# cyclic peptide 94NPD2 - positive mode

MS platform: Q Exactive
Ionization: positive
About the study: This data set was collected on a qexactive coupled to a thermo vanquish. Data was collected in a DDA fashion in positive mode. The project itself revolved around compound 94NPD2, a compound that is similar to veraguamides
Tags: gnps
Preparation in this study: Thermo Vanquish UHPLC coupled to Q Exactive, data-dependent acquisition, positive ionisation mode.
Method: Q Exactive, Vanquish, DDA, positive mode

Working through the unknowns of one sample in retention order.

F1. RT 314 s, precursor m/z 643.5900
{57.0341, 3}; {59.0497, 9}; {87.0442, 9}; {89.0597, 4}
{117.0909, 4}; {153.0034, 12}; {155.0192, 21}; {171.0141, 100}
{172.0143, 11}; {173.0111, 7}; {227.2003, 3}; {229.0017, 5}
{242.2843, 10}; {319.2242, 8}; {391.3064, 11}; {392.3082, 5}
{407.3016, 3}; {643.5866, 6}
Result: Small ions: 87.0442 C4H7O2+, 59.0497 C3H7O+.

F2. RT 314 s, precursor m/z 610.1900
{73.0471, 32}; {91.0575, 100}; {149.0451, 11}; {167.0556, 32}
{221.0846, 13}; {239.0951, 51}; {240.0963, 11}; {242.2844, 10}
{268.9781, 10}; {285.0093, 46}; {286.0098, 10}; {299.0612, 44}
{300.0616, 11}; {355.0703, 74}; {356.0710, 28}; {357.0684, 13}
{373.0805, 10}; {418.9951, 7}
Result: Likely siloxane background ion.

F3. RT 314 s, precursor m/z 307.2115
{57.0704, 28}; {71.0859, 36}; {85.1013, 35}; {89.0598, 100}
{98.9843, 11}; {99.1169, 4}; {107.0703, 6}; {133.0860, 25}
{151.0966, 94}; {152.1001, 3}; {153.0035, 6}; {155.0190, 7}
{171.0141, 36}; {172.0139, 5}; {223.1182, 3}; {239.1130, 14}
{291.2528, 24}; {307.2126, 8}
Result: Ion formula probably C19H31OS+. This scan alone may not settle the call. Some main peaks are unassigned, so the spectrum may be mixed.

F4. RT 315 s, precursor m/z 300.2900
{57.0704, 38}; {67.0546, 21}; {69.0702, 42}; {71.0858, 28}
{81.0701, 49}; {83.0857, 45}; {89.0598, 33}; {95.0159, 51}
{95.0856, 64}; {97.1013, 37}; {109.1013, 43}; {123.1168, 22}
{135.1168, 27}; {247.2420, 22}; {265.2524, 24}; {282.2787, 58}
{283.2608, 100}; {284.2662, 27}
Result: The ion is C18H38NO2+.
Peaks:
  57.0704: C4H9+
  67.0546: C5H7+
  69.0702: C5H9+
  71.0858: C5H11+
  81.0701: C6H9+
  83.0857: C6H11+
  95.0856: C7H11+
  97.1013: C7H13+
  109.1013: C8H13+ (loss of C10H25NO2)
  123.1168: C9H15+ (loss of C9H23NO2)
  135.1168: C10H15+ (loss of C8H23NO2)
  247.2420: C18H31+ (loss of 2 H2O + NH3)
  265.2524: C18H33O+ (loss of H2O + NH3)
  282.2787: C18H36NO+ (loss of H2O)

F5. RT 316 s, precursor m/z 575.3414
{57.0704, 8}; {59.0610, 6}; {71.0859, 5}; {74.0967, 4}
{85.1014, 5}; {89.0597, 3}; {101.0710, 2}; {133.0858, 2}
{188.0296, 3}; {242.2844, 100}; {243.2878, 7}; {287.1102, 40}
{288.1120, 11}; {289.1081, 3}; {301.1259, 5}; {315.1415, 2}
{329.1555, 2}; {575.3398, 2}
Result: Small ions: 71.0859 C5H11+, 59.0610 C2H7N2+, 57.0704 C4H9+.

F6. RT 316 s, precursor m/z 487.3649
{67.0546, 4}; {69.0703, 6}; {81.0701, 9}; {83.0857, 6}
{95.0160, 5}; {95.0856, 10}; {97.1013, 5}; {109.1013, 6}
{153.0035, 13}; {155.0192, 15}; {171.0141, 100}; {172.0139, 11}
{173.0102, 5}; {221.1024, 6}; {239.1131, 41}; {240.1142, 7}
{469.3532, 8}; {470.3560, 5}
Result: Small ions: 109.1013 C8H13+, 97.1013 C7H13+, 95.0856 C7H11+, 83.0857 C6H11+, 81.0701 C6H9+, 69.0703 C5H9+.

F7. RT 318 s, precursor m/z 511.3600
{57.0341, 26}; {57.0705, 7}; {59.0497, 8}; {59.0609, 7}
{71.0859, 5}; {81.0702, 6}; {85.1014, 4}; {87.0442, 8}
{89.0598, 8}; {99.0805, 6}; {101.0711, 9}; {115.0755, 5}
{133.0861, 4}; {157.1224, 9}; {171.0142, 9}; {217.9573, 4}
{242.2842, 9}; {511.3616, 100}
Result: Small ions: 101.0711 C4H9N2O+, 89.0598 C4H9O2+, 87.0442 C4H7O2+, 85.1014 C6H13+, 81.0702 C6H9+, 71.0859 C5H11+, 59.0609 C2H7N2+, 59.0497 C3H7O+, 57.0705 C4H9+, 57.0341 C3H5O+.

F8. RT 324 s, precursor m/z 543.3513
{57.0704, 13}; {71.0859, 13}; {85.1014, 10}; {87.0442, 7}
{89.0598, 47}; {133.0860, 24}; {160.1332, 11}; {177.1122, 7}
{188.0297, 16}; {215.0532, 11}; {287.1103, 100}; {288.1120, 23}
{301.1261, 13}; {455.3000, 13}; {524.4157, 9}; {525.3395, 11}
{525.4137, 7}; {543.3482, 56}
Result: Mass differences fit H2O to 525.3395. Small ions: 89.0598 C4H9O2+, 87.0442 C4H7O2+, 85.1014 C6H13+, 71.0859 C5H11+, 57.0704 C4H9+.

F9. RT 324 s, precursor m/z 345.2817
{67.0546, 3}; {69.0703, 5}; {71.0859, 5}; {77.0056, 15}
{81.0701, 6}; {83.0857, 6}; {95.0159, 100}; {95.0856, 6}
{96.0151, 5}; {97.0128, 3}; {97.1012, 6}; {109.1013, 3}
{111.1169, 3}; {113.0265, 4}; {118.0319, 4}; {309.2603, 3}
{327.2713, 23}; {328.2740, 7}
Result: Mass differences fit H2O to 327.2713. Formula candidates: C20H41O2S+ 0.86. Top candidate: [M+H]+ of C20H40O2S. If C20H41O2S+: assigned ions: 327.2713 C20H39OS+, 97.1012 C7H13+, 95.0856 C7H11+, 95.0159 C2H7O2S+, 83.0857 C6H11+, 81.0701 C6H9+, 77.0056 C2H5OS+, 71.0859 C5H11+, 69.0703 C5H9+.

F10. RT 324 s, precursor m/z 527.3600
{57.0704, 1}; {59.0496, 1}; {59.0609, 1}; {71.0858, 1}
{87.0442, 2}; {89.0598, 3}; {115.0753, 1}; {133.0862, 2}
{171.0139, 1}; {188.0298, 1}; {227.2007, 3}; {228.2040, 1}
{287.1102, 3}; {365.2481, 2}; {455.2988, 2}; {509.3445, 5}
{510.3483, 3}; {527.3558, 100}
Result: Small ions: 89.0598 C4H9O2+, 87.0442 C4H7O2+, 71.0858 C5H11+, 59.0609 C2H7N2+, 59.0496 C3H7O+, 57.0704 C4H9+.

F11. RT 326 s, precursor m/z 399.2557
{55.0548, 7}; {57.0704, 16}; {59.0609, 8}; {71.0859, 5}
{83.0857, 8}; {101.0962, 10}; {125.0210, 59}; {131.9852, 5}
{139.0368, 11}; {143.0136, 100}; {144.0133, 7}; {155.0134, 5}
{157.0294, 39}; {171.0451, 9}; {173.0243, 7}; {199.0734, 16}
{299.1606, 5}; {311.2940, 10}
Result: Small ions: 83.0857 C6H11+, 59.0609 C2H7N2+, 57.0704 C4H9+, 55.0548 C4H7+.

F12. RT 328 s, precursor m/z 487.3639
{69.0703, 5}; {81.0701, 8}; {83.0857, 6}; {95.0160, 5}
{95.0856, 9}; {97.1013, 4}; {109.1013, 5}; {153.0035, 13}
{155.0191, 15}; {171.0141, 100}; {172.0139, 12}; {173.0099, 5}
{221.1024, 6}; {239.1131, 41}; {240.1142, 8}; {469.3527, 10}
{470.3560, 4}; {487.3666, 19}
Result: Ion formula probably C25H52NaO7+. Another ion of the same compound would help confirm this. Some main peaks are unassigned, so the spectrum may be mixed.

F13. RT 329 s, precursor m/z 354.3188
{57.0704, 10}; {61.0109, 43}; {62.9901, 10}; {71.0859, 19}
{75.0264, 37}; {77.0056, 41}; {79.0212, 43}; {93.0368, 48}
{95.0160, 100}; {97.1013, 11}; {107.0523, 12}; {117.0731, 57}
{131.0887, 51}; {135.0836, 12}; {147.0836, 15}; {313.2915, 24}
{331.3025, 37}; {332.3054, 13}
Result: Small ions: 97.1013 C7H13+, 71.0859 C5H11+, 57.0704 C4H9+.

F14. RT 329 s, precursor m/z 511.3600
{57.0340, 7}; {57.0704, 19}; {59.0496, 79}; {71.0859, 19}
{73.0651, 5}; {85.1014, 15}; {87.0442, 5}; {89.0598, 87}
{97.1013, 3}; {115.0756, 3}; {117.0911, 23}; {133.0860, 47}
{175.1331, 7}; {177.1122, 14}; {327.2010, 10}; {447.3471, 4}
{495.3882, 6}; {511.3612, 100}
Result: Small ions: 89.0598 C4H9O2+, 87.0442 C4H7O2+, 85.1014 C6H13+, 73.0651 C4H9O+, 71.0859 C5H11+, 59.0496 C3H7O+, 57.0704 C4H9+, 57.0340 C3H5O+.

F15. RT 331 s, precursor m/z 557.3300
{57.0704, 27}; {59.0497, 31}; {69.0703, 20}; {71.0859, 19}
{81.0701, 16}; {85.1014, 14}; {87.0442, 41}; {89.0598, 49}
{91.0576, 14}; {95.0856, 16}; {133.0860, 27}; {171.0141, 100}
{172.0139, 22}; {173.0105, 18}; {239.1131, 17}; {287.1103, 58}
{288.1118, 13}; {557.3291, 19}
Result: Small ions: 95.0856 C7H11+, 89.0598 C4H9O2+, 87.0442 C4H7O2+, 85.1014 C6H13+, 81.0701 C6H9+, 71.0859 C5H11+, 69.0703 C5H9+, 59.0497 C3H7O+, 57.0704 C4H9+.
